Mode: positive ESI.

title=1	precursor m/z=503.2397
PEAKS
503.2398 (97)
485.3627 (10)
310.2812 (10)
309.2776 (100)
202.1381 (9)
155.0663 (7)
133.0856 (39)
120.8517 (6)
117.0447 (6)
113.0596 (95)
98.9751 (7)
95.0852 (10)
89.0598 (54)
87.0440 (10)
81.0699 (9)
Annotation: Composition C29H36NaO6+; not identified further. Another ion of the same compound would help confirm this. Observed at 6.5 min.
Fragment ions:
  503.2398 C29H36NaO6+ precursor
  113.0596 C6H9O2+
  95.0852 C7H11+
  87.0440 C4H7O2+
  81.0699 C6H9+

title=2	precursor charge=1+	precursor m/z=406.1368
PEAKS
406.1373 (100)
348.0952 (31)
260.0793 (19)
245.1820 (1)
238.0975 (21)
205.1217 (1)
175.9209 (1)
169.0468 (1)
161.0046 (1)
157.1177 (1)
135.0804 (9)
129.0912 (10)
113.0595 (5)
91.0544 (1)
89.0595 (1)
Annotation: Tentative composition C20H21N3NaO5+. Observed at 4.4 min.
Fragment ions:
  406.1373 C20H21N3NaO5+ precursor
  348.0952 C17H15N3NaO4+ (loss of C3H6O)
  260.0793 C14H11N3NaO+
  238.0975 C14H12N3O+
  135.0804 C9H11O+
  129.0912 C7H13O2+
  113.0595 C6H9O2+
  91.0544 C7H7+

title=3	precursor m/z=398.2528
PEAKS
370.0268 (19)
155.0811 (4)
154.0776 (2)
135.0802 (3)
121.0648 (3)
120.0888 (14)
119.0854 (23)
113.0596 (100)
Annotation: Tentative composition C21H36NO6+. Observed at 5.3 min.
Fragment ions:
  119.0854 C9H11+
  113.0596 C6H9O2+

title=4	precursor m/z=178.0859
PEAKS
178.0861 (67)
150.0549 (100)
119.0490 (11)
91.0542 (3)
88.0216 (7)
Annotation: Likely formula C10H11NO2 ([M+H]+, ion C10H12NO2+). Observed at 3.6 min.
Fragment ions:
  178.0861 C10H12NO2+ precursor
  150.0549 C8H8NO2+ (loss of C2H4)
  119.0490 C8H7O+ (loss of C2H5NO)
Chance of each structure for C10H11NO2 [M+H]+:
  4-(azetidin-1-yl)benzoic acid, O=C(O)c1ccc(N2CCC2)cc1 0.05
  1,2,3,4-tetrahydroquinoline-6-carboxylic acid, O=C(O)c1ccc2c(c1)CCCN2 0.05
  other 0.90

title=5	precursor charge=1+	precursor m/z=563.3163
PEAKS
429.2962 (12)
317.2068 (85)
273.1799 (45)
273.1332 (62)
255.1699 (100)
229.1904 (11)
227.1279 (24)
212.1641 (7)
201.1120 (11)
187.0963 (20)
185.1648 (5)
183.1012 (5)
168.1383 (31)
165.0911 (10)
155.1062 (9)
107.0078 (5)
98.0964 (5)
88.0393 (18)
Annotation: Tentative formulas, best first: C26H47N2O11+ 0.76. Top candidate: [M+H]+ of C26H46N2O11. Under C26H47N2O11+: peaks explained: 429.2962 C22H41N2O6+, 317.2068 C15H29N2O5+, 273.1799 C13H25N2O4+, 273.1332 C13H21O6+, 255.1699 C13H23N2O3+, 229.1904 C12H25N2O2+, 227.1279 C12H19O4+, 212.1641 C12H22NO2+, 201.1120 C10H17O4+, 187.0963 C9H15O4+, 185.1648 C10H21N2O+, 183.1012 C10H15O3+, 168.1383 C10H18NO+, 165.0911 C10H13O2+, 155.1062 C9H15O2+, 98.0964 C6H12N+, 88.0393 C3H6NO2+. Observed at 3.3 min.

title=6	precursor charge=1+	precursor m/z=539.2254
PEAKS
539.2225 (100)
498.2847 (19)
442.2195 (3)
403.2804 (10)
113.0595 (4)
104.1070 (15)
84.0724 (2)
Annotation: Small ions: 113.0595 C6H9O2+, 104.1070 C5H14NO+. Commonly read as 104.1070 (choline), though other structures fit. Observed at 6.3 min.

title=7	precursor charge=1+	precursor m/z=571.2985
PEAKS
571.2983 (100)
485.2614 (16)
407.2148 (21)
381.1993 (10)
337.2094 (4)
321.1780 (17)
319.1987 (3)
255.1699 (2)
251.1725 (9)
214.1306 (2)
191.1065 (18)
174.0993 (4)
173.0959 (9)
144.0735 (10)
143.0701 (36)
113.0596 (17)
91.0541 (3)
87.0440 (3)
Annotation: Small ions: 143.0701 C7H11O3+, 113.0596 C6H9O2+, 91.0541 C7H7+, 87.0440 C4H7O2+. Tentative formulas, best first: C29H44N2NaO8+ 0.19. Observed at 5.4 min.

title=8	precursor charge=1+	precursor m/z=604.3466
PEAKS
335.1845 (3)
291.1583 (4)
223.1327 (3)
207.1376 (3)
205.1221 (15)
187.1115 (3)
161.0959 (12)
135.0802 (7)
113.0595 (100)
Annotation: Tentative composition C33H50NO9+. Another ion of the same compound would help confirm this. Observed at 5.8 min.
Fragment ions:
  291.1583 C17H23O4+
  205.1221 C13H17O2+
  161.0959 C11H13O+
  135.0802 C9H11O+
  113.0595 C6H9O2+

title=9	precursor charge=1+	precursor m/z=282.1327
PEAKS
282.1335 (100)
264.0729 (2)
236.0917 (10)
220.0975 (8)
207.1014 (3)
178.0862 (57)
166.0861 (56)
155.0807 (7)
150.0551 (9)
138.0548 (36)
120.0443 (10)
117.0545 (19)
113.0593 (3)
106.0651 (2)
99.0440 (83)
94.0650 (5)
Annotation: Likely formula C14H19NO5 ([M+H]+, ion C14H20NO5+). Observed at 3.1 min.
Fragment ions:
  282.1335 C14H20NO5+ precursor
  236.0917 C12H14NO4+ (loss of C2H6O)
  220.0975 C12H14NO3+ (loss of C2H6O2)
  178.0862 C10H12NO2+
  166.0861 C9H12NO2+
  150.0551 C8H8NO2+
  138.0548 C7H8NO2+
  120.0443 C7H6NO+
  117.0545 C5H9O3+
  99.0440 C5H7O2+
  94.0650 C6H8N+

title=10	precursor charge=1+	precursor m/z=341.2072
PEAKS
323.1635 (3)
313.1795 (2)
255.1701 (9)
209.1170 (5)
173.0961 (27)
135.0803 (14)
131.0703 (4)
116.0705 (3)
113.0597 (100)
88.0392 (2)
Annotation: Tentative formulas, best first: C17H29N2O5+ 0.61. Top candidate: [M+H]+ of C17H28N2O5. Under C17H29N2O5+: main product ions: 255.1701 C13H23N2O3+, 209.1170 C12H17O3+, 173.0961 C12H13O+, 135.0803 C9H11O+, 131.0703 C6H11O3+, 113.0597 C6H9O2+. Observed at 3.8 min.

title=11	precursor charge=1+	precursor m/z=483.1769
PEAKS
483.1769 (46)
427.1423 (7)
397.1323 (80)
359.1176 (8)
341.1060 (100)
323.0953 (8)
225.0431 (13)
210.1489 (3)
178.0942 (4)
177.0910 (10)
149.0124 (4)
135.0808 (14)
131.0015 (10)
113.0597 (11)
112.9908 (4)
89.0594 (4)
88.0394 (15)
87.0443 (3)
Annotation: Composition C25H32KO7+; not identified further. Another ion of the same compound would help confirm this. Much of the strong signal is not assigned to this ion. Observed at 4.1 min.

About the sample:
Organism or sample type: Homo sapiens
MS platform: Q Exactive
Study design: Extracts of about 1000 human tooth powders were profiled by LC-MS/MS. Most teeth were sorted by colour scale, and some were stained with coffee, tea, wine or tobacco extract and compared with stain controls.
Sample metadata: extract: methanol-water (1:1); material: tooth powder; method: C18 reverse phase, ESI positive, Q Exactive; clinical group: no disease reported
Project: phase2 1000 teeth
Accession: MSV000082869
